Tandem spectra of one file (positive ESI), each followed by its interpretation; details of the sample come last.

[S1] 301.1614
301.1617 100% = C13H26NaO6+ precursor; 283.1518 7% = C13H24NaO5+; 89.8758 3%
Ion formula C13H26NaO6+; adduct and structure open. This scan alone may not settle the call. Confidence 0.91. tR 0.5 min.

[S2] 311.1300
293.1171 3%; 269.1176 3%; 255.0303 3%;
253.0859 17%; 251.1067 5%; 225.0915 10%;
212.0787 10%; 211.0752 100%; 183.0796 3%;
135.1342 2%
Candidate ion formulas, none certain: C16H23O4S+, score 0.46. tR 2.3 min.

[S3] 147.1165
147.1167 85% = C11H15+ precursor; 130.0290 34%; 129.0700 6%;
128.9507 36%; 119.0854 100% = C9H11+; 119.0494 13%;
117.0698 7% = C9H9+; 105.0698 48% = C8H9+; 91.0540 24% = C7H7+;
55.0547 7% = C4H7+
Best ion formula, uncertain: C11H15+. Confidence 0.78. tR 2.3 min.

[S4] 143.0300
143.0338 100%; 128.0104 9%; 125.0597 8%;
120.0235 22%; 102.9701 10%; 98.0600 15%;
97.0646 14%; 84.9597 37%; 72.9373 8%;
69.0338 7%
Not annotated. tR 0.5 min.

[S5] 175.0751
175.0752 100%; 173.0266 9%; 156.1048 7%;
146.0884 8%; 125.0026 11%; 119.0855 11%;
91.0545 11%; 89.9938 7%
Best ion formula, uncertain: C11H11O2+. tR 1.7 min.

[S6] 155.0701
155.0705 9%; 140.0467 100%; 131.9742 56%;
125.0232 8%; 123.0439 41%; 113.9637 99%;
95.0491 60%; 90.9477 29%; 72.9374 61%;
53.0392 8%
Likely formula C8H10O3 ([M+H]+, ion C8H11O3+). Much of the strong signal is not assigned to this ion. tR 2.4 min.

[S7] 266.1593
266.1597 100% = C11H24NO6+ precursor; 248.1128 10%; 230.1021 2%;
144.0476 17%; 134.0324 9%; 123.0548 11%;
104.1069 89% = C5H14NO+; 98.9751 2%; 87.0440 6% = C4H7O2+;
85.0280 2%
[M]+ of C11H24NO6; a weak lead is C[N+](C)(C)CCOC1OC(CO)C(O)C(O)C1O or something close to it. Class: Organooxygen compounds. Confidence 0.53. tR 0.3 min.
Chance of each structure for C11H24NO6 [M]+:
- 0.53 C[N+](C)(C)CCOC1OC(CO)C(O)C(O)C1O
- 0.47 not listed

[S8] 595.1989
595.2003 97% = C26H36NaO14+ precursor; 433.1446 51%; 395.1309 27% = C17H24NaO9+;
385.1258 11% = C19H22NaO7+; 381.1156 25% = C16H22NaO9+; 219.0618 8% = C10H12NaO4+;
207.0603 7%; 206.0547 100% = C9H11NaO4+•; 205.0475 72% = C9H10NaO4+;
203.0529 42% = C6H12NaO6+
Likely formula C26H36O14 ([M+Na]+, ion C26H36NaO14+). Class: Lignan glycosides. This scan alone may not settle the call. Confidence 0.93. tR 2.5 min.
Chance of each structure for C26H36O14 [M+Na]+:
- 0.18 COc1cc(CO)cc(OC)c1OC(CO)C(O)c1cc(OC)c(OC2OC(CO)C(O)C(O)C2O)c(OC)c1 (in silico)
- 0.82 not listed

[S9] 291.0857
207.0650 6% = C11H11O4+; 197.0119 4%; 165.0549 10% = C9H9O3+;
147.0448 14% = C9H7O2+; 139.0389 100% = C7H7O3+; 123.0439 53% = C7H7O2+;
52.0137 4%
Likely epicatechin, Oc1cc(O)c2c(c1)OC(c1ccc(O)c(O)c1)C(O)C2 (C15H14O6, [M+H]+). Class: Flavonoids. Confidence 0.83. tR 0.7 min.
Chance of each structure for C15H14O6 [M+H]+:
- 0.83 epicatechin, Oc1cc(O)c2c(c1)OC(c1ccc(O)c(O)c1)C(O)C2
- 0.17 not listed

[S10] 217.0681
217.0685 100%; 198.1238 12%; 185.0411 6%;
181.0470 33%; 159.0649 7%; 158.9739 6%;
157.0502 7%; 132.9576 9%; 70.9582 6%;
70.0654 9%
Losses from the precursor: CH4O to 185.0411, 2 H2O to 181.0470. Fragments with one fitting formula: 70.0654 C4H8N+. Possible markers: 70.0654 (proline immonium). tR 0.4 min.

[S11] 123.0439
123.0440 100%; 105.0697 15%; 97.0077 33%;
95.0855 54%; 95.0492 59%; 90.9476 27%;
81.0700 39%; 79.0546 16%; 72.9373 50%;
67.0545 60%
Likely formula C7H6O2 ([M+H]+, ion C7H7O2+). tR 0.7 min.

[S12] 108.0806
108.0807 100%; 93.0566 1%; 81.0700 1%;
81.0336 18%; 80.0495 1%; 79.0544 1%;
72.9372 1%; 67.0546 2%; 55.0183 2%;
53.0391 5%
Ion formula C7H10N+; adduct and structure open. tR 0.4 min.

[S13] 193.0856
193.0857 56% = C11H13O3+ precursor; 165.1276 40%; 161.0598 100% = C10H9O2+;
147.1165 19%; 135.0805 18% = C9H11O+; 135.0442 55% = C8H7O2+;
133.1011 24%; 133.0647 88% = C9H9O+; 105.0698 84% = C8H9+;
91.0541 18% = C7H7+
Ion formula C11H13O3+; adduct and structure open. This scan alone may not settle the call. Confidence 0.98. tR 2.5 min.

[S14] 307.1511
307.1514 100% = C15H24NaO5+ precursor; 289.1403 6% = C15H22NaO4+; 271.1677 3%;
151.0742 3%; 135.0802 4% = C9H11O+; 99.0444 5% = C5H7O2+;
95.0489 3% = C6H7O+; 85.0283 4% = C4H5O2+; 80.0737 2%
Best ion formula, uncertain: C15H24NaO5+. Confidence 0.74. tR 2.8 min.
Chance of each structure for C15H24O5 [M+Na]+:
- 0.12 CC1C(=O)OC2C1CCC(C)(O)C1(O)CCC(O)C21C
- 0.88 not listed

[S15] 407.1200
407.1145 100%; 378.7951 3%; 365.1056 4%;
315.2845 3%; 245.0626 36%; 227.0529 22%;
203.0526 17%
Candidate ion formulas, none certain: C18H23N4O3S2+, score 0.33. tR 0.4 min.

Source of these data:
Organism or sample type: Homo sapiens
MS platform: Q Exactive
Study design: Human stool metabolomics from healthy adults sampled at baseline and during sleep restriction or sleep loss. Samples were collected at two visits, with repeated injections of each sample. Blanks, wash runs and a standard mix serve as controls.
Time: visit 2
Extract: ethanol-water (9:1)
Material: stool
Treatment: sleep restriction/sleep loss
Method: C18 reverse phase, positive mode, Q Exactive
Study: ONR Primary - Stool
Keywords: metabolomics, GNPS, Humans, Sleep
MassIVE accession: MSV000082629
